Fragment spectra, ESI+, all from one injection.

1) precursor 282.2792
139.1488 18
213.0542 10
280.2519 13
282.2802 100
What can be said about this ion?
The ion is C18H36NO+. Observed at 587 s.

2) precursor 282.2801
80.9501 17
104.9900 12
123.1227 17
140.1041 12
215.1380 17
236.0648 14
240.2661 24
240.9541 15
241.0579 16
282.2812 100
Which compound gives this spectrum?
Best ion formula, uncertain: C18H36NO+. Observed at 596 s.

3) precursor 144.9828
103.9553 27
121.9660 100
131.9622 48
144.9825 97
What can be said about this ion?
Reads as inorganic or metal-containing ion. Observed at 587 s.

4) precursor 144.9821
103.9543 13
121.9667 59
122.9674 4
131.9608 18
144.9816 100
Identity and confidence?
Likely iron adduct ion: FeC3H7NO2+. A better scan would help confirm this. Observed at 567 s.

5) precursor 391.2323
177.0943 17
178.0851 34
207.0991 100 C8H11N6O+
223.0588 23
259.0173 16
283.1502 59
301.1577 23
359.2101 29
360.2053 20
389.2545 25
Which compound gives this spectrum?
[M+H]+ of C15H30N6O6, probably Hexa(methoxymethyl)melamine, COCN(COC)c1nc(N(COC)COC)nc(N(COC)COC)n1. Observed at 571 s.
Possible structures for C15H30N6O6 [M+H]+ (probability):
Hexa(methoxymethyl)melamine, COCN(COC)c1nc(N(COC)COC)nc(N(COC)COC)n1: 0.83
something else: 0.17

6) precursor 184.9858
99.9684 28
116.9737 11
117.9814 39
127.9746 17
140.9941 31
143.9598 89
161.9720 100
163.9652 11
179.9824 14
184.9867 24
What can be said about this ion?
Reads as inorganic or metal-containing ion. Observed at 599 s.

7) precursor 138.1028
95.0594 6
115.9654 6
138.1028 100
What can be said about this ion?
C7H12N3+; most likely C7H11N3 as [M+H]+. No structure assigned. Observed at 598 s.

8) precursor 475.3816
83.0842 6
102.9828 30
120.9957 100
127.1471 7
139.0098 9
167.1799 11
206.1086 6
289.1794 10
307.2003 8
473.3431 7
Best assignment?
Low-mass fragments fit 167.1799 C12H23+, 127.1471 C9H19+. Observed at 566 s.

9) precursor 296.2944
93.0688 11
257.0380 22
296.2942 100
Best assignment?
Best ion formula, uncertain: C19H38NO+. A better scan would help confirm this. Observed at 574 s.

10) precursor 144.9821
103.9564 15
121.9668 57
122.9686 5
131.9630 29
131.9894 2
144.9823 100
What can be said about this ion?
Reads as inorganic or metal-containing ion. Observed at 566 s.

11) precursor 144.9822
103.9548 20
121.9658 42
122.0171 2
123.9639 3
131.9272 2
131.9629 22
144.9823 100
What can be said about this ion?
Reads as inorganic or metal-containing ion. Observed at 588 s.

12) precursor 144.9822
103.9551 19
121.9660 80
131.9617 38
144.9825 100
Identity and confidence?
Reads as inorganic or metal-containing ion. Observed at 569 s.

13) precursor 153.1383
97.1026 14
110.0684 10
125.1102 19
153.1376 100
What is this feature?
Best ion formula, uncertain: C9H17N2+. A better scan would help confirm this. Observed at 572 s.

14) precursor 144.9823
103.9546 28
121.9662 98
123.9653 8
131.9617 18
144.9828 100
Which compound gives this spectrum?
Likely iron adduct ion: FeC3H7NO2+. A better scan would help confirm this. Observed at 579 s.

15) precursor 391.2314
151.1317 23
167.0358 24
177.0863 100 C6H13N2O4+
207.1002 35
223.0647 29
253.1482 31
283.1469 73
284.2827 30
359.2029 89 C14H27N6O5+
360.2031 45
Identity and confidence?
[M+H]+ of C15H30N6O6, probably Hexa(methoxymethyl)melamine, COCN(COC)c1nc(N(COC)COC)nc(N(COC)COC)n1. Likely class: Organonitrogen compounds. Observed at 576 s.
Possible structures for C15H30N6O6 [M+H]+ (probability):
Hexa(methoxymethyl)melamine, COCN(COC)c1nc(N(COC)COC)nc(N(COC)COC)n1: 0.83
something else: 0.17

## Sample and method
Sample origin: Homo sapiens
MS platform: maXis
Clinical group: healthy, caries free
Extract: methanol-water (4:1)
Material: saliva
Method: C18 reverse phase, ESI positive, maXis
Dentition stage: Mixed
Study: Children Saliva
Keywords: Saliva Childhood Caries Health
Repository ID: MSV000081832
